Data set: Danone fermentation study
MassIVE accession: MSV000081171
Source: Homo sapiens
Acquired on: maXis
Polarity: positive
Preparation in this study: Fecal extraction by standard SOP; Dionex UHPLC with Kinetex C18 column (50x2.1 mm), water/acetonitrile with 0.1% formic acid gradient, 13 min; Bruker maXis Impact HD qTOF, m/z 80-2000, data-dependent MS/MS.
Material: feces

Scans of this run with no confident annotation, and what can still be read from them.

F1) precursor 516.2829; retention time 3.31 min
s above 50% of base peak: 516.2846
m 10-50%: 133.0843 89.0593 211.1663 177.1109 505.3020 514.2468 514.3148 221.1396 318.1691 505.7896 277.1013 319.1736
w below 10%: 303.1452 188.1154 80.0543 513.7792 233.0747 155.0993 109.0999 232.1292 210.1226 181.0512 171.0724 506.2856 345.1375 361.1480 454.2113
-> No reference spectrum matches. Formula: undetermined. By mass alone: 89.0593 C4H9O2+.

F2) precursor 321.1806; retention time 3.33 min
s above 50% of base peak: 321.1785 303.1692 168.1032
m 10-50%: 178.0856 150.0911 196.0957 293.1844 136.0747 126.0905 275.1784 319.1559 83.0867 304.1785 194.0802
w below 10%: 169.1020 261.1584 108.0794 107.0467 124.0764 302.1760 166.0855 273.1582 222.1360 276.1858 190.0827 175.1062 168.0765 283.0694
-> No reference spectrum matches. Formula: undetermined. Precursor loses H2O to 303.1692, C2H4O2 to 261.1584. By mass alone: 169.1020 C13H13+, 124.0764 C7H10NO+.

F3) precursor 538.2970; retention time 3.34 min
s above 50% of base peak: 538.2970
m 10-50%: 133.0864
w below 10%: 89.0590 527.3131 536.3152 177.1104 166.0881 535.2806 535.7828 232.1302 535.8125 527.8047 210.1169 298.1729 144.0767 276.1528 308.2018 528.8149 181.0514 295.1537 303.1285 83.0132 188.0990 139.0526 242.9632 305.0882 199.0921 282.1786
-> Best ion formula, uncertain: C26H45NNaO9+. Another ion of the same compound would help confirm this.

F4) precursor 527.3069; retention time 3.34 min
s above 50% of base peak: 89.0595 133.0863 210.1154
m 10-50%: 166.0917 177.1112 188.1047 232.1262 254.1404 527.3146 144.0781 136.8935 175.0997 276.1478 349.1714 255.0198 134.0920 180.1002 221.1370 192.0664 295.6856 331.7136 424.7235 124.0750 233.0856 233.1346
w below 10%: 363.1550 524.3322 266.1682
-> Best ion formula, uncertain: C24H47O12+. A better scan would help confirm this.
Candidates for C24H46O12 [M+H]+, with the chance of each: C#COCCOCCOCCOCCOCCOCCOCCOCCOCCOCCOCCO 10%; C=C(C)C(=O)OCCOCCOCCOCCOCCOCCOCCOCCOCCOCCO 5%; other 85%

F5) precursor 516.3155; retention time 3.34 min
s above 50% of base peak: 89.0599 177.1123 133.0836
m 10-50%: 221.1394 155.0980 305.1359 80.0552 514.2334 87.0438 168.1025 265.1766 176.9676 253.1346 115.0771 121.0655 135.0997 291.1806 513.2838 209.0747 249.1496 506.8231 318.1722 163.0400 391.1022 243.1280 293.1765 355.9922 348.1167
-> Best ion formula, uncertain: C26H46NO9+.

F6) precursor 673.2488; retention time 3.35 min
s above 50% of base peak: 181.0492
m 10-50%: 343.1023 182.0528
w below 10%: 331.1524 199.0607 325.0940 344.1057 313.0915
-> Best ion formula, uncertain: C34H41O14+. Class: Tannins.

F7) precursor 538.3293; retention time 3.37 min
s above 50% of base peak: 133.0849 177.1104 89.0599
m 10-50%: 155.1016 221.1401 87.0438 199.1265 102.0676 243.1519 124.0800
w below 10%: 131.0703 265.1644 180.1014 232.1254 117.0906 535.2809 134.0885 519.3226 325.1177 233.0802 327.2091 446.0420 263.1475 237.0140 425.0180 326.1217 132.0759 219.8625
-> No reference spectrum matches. Formula: undetermined. By mass alone: 89.0599 C4H9O2+, 87.0438 C4H7O2+.

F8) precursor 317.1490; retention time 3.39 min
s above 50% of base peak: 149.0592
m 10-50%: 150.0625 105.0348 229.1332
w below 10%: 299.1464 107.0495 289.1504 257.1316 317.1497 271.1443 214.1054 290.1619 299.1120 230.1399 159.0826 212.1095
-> Likely formula C17H20N2O4 ([M+H]+, ion C17H21N2O4+). A better scan would help confirm this.

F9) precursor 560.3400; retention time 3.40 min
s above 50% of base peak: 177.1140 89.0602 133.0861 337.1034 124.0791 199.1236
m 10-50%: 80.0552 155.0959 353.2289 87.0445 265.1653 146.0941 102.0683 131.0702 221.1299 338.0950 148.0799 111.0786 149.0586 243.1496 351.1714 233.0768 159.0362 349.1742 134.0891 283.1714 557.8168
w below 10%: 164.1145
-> Best ion formula, uncertain: C28H50NO10+. A better scan would help confirm this.

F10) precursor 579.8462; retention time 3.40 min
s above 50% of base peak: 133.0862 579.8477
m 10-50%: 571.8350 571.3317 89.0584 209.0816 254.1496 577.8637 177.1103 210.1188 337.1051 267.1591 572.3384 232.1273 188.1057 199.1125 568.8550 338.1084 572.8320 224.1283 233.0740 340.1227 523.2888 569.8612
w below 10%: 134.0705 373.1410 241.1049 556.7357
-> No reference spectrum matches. Formula: undetermined. By mass alone: 134.0705 C7H8N3+, 133.0862 C6H13O3+.

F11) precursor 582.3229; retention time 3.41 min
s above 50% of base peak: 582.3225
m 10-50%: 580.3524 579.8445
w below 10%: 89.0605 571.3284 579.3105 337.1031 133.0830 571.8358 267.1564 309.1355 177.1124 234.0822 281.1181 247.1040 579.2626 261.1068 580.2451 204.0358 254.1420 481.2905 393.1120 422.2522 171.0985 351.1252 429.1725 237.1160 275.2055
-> Best ion formula, uncertain: C28H49NNaO10+. Another ion of the same compound would help confirm this.

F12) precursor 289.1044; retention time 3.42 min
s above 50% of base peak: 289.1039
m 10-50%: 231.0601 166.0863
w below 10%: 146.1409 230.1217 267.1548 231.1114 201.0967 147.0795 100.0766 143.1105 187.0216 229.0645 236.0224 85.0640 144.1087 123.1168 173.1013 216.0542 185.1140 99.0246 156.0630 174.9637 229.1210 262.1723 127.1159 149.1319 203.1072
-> Best ion formula, uncertain: C14H18NaO5+. A better scan would help confirm this.

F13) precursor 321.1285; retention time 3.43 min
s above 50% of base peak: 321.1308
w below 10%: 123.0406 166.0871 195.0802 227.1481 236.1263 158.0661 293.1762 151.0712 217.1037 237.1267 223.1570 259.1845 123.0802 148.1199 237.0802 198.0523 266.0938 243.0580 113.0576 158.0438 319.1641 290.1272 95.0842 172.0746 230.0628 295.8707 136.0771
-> Best ion formula, uncertain: C15H22NaO6+. A better scan would help confirm this.

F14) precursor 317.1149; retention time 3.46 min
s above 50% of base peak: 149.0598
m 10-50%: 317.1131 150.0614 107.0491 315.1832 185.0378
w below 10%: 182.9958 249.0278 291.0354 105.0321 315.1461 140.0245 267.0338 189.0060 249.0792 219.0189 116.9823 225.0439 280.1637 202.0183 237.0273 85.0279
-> Likely formula C15H21ClO5 ([M+H]+, ion C15H22ClO5+). A better scan would help confirm this.
Candidates for C15H21ClO5 [M+H]+, with the chance of each: 2-[2-[2-(2-chloroethoxy)ethoxy]ethoxy]ethyl benzoate, O=C(OCCOCCOCCOCCCl)c1ccccc1 (in silico) 10%; other 90%

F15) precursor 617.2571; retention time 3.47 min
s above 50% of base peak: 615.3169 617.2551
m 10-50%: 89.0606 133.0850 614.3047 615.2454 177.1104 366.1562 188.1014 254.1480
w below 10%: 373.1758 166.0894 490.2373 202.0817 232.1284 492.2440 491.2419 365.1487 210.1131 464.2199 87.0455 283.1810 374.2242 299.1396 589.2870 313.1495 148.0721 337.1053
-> Best ion formula, uncertain: C30H42NaO12+. A better scan would help confirm this.

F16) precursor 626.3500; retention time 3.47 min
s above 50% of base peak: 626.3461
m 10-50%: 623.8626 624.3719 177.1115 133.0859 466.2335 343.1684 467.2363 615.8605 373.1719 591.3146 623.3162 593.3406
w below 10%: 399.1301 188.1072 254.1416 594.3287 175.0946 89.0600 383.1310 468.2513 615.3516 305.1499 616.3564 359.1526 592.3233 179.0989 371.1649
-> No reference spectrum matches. Formula: undetermined. Precursor loses H2O + NH3 to 591.3146. By mass alone: 89.0600 C4H9O2+.

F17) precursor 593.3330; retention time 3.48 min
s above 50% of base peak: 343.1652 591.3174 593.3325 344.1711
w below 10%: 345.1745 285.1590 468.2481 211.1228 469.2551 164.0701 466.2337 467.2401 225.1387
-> Likely formula C33H44N4O6 ([M+H]+, ion C33H45N4O6+). Class: Tetrapyrroles and derivatives.
Candidates for C33H44N4O6 [M+H]+, with the chance of each: CCC1=C(C)C(=O)NC1CC1=NC(=Cc2[nH]c(CC3NC(=O)C(CC)C3C)c(C)c2CCC(=O)O)C(CCC(=O)O)=C1C (in silico) 12%; CCC=C(C)C(Cc1[nH]c(C=C2N=C(CC3NC(=O)C(C)=C3CC)C(C)=C2CCC(=O)O)c(CCC(=O)O)c1C)NC=O 4%; other 84%

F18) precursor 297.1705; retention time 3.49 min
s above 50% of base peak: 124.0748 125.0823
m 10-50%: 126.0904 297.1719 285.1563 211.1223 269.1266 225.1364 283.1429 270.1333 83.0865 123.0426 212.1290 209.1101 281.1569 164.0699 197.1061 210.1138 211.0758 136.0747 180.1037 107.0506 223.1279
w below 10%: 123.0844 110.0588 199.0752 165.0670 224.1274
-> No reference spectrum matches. Ranked ion formulas (unconfirmed): C17H21N4O+, score 0.21. By mass alone: 83.0865 C6H11+.

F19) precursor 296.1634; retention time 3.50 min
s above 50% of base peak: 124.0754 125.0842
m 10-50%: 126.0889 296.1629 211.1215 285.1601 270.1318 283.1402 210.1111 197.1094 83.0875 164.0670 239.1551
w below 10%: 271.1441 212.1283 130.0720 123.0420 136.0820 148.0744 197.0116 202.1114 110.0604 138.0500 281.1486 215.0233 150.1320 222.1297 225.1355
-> Best ion formula, uncertain: C19H22NO2+. A better scan would help confirm this. Much of the strong signal is not assigned to this ion.
